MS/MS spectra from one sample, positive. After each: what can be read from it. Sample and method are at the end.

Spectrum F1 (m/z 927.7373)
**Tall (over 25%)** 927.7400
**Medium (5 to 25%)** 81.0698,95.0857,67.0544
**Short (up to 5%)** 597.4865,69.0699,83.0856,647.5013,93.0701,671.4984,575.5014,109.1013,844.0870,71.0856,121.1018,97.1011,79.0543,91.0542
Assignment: Tentative composition C59H100NaO6+. RT 11.6 min.
Fragment ions: 67.0544 = C5H7+ | 69.0699 = C5H9+ | 71.0856 = C5H11+ | 79.0543 = C6H7+ | 81.0698 = C6H9+ | 83.0856 = C6H11+ | 91.0542 = C7H7+ | 93.0701 = C7H9+ | 95.0857 = C7H11+ | 97.1011 = C7H13+ | 109.1013 = C8H13+ | 121.1018 = C9H13+ | 927.7400 = precursor

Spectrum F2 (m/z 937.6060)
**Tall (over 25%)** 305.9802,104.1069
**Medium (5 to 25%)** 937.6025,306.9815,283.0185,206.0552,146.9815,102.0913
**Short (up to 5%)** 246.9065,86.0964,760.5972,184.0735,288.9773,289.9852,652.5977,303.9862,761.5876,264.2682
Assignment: Fragments with one fitting formula: 104.1069 C5H14NO+, 102.0913 C5H12NO+. Possible markers: 104.1069 (choline). No formula scored well. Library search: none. RT 9.2 min.

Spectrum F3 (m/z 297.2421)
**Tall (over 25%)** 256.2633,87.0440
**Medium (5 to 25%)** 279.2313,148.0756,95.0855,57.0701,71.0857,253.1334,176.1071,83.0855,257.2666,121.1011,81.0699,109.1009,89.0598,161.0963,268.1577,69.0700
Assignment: The ion is C18H33O3+. RT 10.4 min.

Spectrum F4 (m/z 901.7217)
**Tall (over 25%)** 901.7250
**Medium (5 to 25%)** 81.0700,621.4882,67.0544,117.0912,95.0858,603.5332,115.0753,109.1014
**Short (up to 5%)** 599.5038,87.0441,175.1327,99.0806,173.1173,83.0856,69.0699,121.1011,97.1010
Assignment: Fragments with one fitting formula: 173.1173 C9H17O3+, 121.1011 C9H13+, 117.0912 C6H13O2+, 115.0753 C6H11O2+, 109.1014 C8H13+, 99.0806 C6H11O+, 97.1010 C7H13+, 95.0858 C7H11+, 87.0441 C4H7O2+, 83.0856 C6H11+, 81.0700 C6H9+, 69.0699 C5H9+, 67.0544 C5H7+. No formula scored well. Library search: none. RT 10.8 min.

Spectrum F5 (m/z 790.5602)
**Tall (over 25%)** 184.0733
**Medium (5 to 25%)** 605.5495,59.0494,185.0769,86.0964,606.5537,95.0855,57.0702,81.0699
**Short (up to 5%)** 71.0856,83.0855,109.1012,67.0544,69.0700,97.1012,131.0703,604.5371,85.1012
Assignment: Likely formula C42H80NO10P ([M+H]+, ion C42H81NO10P+). Class: Glycerophospholipids. Confidence 0.85. RT 9.3 min.
Fragment ions: 57.0702 = C4H9+ | 59.0494 = C3H7O+ | 71.0856 = C5H11+ | 81.0699 = C6H9+ | 83.0855 = C6H11+ | 86.0964 = C5H12N+ | 95.0855 = C7H11+ | 184.0733 = C5H15NO4P+ | 605.5495 = C39H73O4+

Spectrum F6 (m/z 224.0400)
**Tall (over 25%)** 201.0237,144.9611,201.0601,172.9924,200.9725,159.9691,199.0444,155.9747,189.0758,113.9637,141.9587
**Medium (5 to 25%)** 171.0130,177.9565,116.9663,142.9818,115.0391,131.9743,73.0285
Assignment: No formula scored well. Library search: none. RT 0.5 min.

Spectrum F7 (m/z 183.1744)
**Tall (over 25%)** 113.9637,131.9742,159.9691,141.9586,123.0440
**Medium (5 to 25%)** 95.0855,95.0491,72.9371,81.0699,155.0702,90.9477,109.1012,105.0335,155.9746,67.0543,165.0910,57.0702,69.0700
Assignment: Likely formula C12H22O ([M+H]+, ion C12H23O+). Much of the strong signal is not assigned to this ion. RT 0.2 min.

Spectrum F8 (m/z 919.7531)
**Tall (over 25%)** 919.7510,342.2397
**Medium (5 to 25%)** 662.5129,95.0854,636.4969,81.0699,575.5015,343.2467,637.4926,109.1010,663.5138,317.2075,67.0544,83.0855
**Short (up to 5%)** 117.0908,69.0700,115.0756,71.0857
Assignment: Fragments with one fitting formula: 117.0908 C6H13O2+, 115.0756 C6H11O2+, 109.1010 C8H13+, 95.0854 C7H11+, 83.0855 C6H11+, 81.0699 C6H9+, 71.0857 C5H11+, 69.0700 C5H9+, 67.0544 C5H7+. No formula scored well. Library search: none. RT 11.4 min.

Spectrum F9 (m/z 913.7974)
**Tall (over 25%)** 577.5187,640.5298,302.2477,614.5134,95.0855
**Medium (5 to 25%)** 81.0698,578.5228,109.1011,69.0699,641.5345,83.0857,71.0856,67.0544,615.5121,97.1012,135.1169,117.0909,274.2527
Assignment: Fragments with one fitting formula: 135.1169 C10H15+, 117.0909 C6H13O2+, 109.1011 C8H13+, 97.1012 C7H13+, 95.0855 C7H11+, 83.0857 C6H11+, 81.0698 C6H9+, 71.0856 C5H11+, 69.0699 C5H9+, 67.0544 C5H7+. No formula scored well. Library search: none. RT 10.4 min.

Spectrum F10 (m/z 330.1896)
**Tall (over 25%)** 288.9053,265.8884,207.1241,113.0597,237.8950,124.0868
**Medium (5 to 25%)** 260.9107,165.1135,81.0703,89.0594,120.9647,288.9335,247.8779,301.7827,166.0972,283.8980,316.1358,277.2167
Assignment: Fragments with one fitting formula: 166.0972 C8H12N3O+, 165.1135 C8H13N4+, 124.0868 C6H10N3+, 113.0597 C6H9O2+, 89.0594 C4H9O2+, 81.0703 C6H9+. Possible markers: 89.0594 (polyethylene glycol unit). No formula scored well. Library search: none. RT 10.4 min.

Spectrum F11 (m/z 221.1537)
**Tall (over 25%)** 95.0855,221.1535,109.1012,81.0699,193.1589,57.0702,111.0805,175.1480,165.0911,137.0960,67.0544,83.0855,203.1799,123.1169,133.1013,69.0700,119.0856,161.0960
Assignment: [M+H]+ of C14H20O2; best candidate, uncertain: 2,6-Di-tert-butyl-1,4-benzoquinone, CC(C)(C)C1=CC(=O)C=C(C(C)(C)C)C1=O. Confidence 0.61. RT 0.1 min.
Fragment ions: 57.0702 = C4H9+ | 67.0544 = C5H7+ | 69.0700 = C5H9+ | 81.0699 = C6H9+ | 83.0855 = C6H11+ | 95.0855 = C7H11+ | 109.1012 = C8H13+ | 111.0805 = C7H11O+ | 119.0856 = C9H11+ | 123.1169 = C9H15+ (C5H6O2 lost) | 133.1013 = C10H13+ (C4H8O2 lost) | 137.0960 = C9H13O+ (C5H8O lost) | 161.0960 = C11H13O+ (C3H8O lost) | 165.0911 = C10H13O2+ (C4H8 lost) | 175.1480 = C13H19+ (CH2O2 lost) | 193.1589 = C13H21O+ (CO lost) | 221.1535 = precursor
Ranked candidates for C14H20O2 [M+H]+: 2,6-Di-tert-butyl-1,4-benzoquinone, CC(C)(C)C1=CC(=O)C=C(C(C)(C)C)C1=O 0.61 | 3,5-Di-tert-butyl-o-benzoquinone, CC(C)(C)C1=CC(=O)C(=O)C(C(C)(C)C)=C1 0.07 | CC(C)(C)C1=CC(=O)C(C(C)(C)C)=CC1=O 0.07 | O=C1C2(CCCCC2)C(=O)C12CCCCC2 0.03 | not listed 0.22

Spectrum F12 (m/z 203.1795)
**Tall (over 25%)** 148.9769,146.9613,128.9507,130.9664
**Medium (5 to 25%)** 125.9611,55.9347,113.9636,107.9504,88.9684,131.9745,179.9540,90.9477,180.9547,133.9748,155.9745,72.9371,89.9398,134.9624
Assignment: Tentative composition C15H23+. May be an in-source fragment. Much of the strong signal is not assigned to this ion. RT 0.2 min.

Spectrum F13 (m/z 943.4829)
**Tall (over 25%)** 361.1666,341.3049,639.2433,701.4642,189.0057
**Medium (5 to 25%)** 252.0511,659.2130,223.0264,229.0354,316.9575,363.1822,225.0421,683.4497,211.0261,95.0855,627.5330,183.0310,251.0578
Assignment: Fragments with one fitting formula: 95.0855 C7H11+. No formula scored well. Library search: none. RT 9.3 min.

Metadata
Acquired on: Q Exactive
Preparation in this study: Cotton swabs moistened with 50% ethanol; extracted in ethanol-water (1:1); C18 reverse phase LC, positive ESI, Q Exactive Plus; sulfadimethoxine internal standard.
Method: C18 positive ESI Q Exactive Plus
Run type: pooled QC
Study: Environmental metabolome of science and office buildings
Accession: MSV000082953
